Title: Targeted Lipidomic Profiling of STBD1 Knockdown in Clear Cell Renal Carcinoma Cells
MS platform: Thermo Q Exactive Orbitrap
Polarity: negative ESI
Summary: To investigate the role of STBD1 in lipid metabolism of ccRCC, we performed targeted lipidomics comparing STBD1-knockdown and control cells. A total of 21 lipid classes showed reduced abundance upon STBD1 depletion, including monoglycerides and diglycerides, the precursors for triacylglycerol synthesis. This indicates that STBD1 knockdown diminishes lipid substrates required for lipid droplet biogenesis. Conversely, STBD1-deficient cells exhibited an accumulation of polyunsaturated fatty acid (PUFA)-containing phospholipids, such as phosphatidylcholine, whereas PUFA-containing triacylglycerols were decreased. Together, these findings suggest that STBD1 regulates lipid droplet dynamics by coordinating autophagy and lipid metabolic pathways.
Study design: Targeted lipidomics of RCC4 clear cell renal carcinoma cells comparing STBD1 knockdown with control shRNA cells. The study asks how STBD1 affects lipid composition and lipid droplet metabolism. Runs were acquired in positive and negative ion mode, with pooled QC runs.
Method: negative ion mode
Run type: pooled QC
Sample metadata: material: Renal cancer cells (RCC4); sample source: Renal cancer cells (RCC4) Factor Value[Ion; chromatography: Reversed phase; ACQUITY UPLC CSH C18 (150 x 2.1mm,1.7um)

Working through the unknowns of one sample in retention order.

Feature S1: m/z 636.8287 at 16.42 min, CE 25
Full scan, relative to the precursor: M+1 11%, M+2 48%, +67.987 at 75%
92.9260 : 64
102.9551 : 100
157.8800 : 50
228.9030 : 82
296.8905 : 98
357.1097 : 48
Likely inorganic or metal-containing ion. (p = 0.80)

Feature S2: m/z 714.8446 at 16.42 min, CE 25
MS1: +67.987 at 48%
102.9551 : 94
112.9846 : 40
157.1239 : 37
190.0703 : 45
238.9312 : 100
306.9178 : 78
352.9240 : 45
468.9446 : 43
Reads as salt cluster ion (C10H10O20ClNa10-). (p = 0.67)

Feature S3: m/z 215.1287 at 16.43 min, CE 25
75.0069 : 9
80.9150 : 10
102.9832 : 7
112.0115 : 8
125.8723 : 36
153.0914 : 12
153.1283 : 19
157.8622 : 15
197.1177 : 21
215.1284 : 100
Main product ions: 197.1177 C11H17O3-, 153.1283 C10H17O-, 153.0914 C9H13O2-. Ion C11H19O4-, likely [M-H]- of C11H20O4; structure open. The spectrum may be mixed.

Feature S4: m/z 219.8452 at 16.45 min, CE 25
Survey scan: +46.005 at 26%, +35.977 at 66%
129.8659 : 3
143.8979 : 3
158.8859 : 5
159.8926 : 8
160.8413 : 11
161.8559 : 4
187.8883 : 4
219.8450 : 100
Likely inorganic or metal-containing ion. (p = 0.80)

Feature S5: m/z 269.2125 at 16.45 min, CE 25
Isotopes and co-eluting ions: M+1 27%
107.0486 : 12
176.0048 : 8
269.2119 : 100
Best ion formula, uncertain: C16H29O3-. This scan alone may not settle the call.

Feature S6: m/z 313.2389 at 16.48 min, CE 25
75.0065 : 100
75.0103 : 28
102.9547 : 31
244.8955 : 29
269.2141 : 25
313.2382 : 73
Best ion formula, uncertain: C18H33O4-. This scan alone may not settle the call. Much of the strong signal is not assigned to this ion.

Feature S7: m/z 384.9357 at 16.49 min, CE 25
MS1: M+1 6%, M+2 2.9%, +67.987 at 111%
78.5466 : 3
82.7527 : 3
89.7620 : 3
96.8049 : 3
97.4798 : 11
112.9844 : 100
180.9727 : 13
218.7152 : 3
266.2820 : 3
Reads as salt cluster ion (C6O6F9Na2-). This scan alone may not settle the call. (p = 0.94)

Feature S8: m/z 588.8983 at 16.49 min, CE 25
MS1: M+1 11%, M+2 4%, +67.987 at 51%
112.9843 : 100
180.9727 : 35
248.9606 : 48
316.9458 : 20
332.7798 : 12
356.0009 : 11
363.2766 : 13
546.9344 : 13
Likely inorganic or metal-containing ion. (p = 0.80)

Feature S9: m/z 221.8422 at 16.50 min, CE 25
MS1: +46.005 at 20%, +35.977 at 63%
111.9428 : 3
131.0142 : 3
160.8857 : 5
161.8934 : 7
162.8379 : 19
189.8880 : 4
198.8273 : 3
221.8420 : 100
Likely inorganic or metal-containing ion. (p = 0.80)

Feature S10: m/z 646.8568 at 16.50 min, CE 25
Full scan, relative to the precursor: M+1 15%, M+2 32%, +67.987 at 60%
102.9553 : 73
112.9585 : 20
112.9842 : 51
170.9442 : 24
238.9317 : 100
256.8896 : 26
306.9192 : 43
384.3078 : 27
Likely inorganic or metal-containing ion. (p = 0.80)

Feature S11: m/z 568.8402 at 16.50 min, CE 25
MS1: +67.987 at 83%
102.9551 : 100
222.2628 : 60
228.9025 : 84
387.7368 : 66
Likely inorganic or metal-containing ion. (p = 0.65)

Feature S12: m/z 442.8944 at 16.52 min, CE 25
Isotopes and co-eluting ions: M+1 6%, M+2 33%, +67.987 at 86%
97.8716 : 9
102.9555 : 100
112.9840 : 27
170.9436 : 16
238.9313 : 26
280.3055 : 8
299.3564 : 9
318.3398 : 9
Likely inorganic or metal-containing ion. (p = 0.80)

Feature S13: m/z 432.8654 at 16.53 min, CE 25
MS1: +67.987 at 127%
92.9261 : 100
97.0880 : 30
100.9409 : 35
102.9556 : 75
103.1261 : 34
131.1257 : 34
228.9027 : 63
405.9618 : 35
Likely inorganic or metal-containing ion. (p = 0.65)

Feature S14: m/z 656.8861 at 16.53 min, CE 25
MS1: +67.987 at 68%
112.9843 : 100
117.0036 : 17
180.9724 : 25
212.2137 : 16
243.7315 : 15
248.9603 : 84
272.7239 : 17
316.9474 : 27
Likely inorganic or metal-containing ion. (p = 0.80)

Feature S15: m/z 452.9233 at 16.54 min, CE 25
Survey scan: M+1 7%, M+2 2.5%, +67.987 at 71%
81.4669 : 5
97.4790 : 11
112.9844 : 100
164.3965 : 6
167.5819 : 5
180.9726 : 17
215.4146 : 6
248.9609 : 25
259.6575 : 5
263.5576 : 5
Likely inorganic or metal-containing ion. (p = 0.80)

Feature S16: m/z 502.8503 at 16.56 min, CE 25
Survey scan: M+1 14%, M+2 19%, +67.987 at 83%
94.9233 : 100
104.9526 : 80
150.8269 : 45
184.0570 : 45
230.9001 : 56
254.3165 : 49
Likely inorganic or metal-containing ion. (p = 0.65)

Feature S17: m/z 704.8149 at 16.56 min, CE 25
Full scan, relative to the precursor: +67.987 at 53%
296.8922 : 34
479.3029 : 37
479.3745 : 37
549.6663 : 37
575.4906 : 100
Reads as salt cluster ion (C9H9O18Cl2Na10-). This scan alone may not settle the call. (p = 0.90)

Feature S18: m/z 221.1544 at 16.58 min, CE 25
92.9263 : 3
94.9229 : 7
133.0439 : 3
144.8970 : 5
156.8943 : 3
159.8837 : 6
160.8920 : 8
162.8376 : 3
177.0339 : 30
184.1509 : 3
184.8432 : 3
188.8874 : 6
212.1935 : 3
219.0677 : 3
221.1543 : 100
Likely inorganic or metal-containing ion. This scan alone may not settle the call. (p = 0.78) The spectrum may be mixed.

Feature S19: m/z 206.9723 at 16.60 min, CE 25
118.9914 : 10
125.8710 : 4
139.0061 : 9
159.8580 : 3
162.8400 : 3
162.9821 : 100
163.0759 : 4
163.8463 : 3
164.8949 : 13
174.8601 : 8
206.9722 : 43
Likely inorganic or metal-containing ion. (p = 0.80)

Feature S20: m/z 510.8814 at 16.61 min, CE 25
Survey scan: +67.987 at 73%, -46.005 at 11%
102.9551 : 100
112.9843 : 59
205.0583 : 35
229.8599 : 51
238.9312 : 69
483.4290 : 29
Likely inorganic or metal-containing ion. This scan alone may not settle the call. (p = 0.78)

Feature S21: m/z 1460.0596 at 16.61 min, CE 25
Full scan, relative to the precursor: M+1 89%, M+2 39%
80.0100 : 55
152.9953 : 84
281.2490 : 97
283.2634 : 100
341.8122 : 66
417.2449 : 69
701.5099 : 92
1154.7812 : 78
Peaks explained: 283.2634 C18H35O2-, 281.2490 C18H33O2-, 152.9953 C3H6O5P-. Best ion formula, uncertain: C81H153O17P2-.

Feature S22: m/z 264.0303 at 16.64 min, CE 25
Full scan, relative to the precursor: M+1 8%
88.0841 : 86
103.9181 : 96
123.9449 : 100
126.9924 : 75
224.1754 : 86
Likely inorganic or metal-containing ion. This scan alone may not settle the call. (p = 0.78)

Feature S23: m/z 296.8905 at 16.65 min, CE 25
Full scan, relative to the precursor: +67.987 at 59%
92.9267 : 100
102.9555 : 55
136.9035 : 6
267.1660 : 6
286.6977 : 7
Reads as salt cluster ion (C3H3O6Cl2Na4-). (p = 0.94)

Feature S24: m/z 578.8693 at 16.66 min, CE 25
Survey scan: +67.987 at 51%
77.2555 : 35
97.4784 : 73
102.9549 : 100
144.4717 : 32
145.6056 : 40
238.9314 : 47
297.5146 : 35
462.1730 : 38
Likely inorganic or metal-containing ion. This scan alone may not settle the call. (p = 0.78)

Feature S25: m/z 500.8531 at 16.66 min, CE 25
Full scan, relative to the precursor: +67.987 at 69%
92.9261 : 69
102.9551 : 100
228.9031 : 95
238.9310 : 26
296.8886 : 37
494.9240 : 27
Likely inorganic or metal-containing ion. (p = 0.80)
